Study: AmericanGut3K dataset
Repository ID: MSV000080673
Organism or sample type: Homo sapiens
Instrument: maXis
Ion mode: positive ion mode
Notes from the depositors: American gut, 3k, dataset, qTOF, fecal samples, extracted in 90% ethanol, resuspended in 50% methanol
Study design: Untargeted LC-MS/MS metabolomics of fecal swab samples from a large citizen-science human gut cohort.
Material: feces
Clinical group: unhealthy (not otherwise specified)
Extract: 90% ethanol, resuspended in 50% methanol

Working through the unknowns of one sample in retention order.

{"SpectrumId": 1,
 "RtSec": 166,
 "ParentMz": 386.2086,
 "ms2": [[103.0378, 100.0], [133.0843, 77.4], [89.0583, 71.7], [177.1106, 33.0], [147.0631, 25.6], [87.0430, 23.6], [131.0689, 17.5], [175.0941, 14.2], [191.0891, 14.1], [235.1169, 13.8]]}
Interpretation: Reads as magnesium adduct ion (MgC13H34N2O9+). Confidence 0.74.

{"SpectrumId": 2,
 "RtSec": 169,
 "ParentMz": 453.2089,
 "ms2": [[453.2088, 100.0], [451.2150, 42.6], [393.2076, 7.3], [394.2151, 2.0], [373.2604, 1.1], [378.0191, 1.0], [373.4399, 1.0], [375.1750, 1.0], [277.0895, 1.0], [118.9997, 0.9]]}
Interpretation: Best ion formula, uncertain: C24H31F2O6+. A better scan would help confirm this.

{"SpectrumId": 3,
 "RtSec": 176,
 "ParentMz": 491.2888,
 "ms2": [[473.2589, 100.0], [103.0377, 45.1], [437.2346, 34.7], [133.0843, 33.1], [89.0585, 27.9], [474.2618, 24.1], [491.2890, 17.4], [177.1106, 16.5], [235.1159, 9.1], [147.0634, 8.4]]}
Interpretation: Best ion formula, uncertain: C28H44O5P+. The call may need more than this one scan.

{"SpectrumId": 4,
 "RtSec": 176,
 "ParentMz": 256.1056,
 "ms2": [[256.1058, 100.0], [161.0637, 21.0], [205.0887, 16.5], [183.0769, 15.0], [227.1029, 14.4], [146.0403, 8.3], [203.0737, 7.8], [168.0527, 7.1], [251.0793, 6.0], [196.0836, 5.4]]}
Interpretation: Precursor loses C2H4O2 to 196.0836. No formula scored well. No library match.

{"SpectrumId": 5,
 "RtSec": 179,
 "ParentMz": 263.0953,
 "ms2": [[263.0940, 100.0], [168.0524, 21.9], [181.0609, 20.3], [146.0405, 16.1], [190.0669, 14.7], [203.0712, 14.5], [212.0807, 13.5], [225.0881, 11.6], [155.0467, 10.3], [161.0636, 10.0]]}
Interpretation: No formula scored well. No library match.

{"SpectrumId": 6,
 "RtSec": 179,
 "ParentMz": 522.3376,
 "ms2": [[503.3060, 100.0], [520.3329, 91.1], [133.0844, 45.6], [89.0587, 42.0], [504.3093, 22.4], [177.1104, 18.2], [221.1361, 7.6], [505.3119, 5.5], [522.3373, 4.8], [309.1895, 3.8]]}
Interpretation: Best ion formula, uncertain: C22H50NO12+. The selected precursor is its M+2 isotope peak. Confidence 0.53.

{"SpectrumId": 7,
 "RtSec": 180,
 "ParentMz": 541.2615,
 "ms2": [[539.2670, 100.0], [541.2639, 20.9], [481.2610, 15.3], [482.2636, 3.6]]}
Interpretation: Best ion formula, uncertain: C22H46KO12+. A better scan would help confirm this. Some main peaks are unassigned, so the spectrum may be mixed.

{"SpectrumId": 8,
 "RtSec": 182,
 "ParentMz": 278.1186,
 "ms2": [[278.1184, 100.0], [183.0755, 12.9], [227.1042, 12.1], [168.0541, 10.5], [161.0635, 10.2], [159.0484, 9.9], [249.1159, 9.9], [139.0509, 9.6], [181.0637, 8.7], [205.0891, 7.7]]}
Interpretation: No formula scored well. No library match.
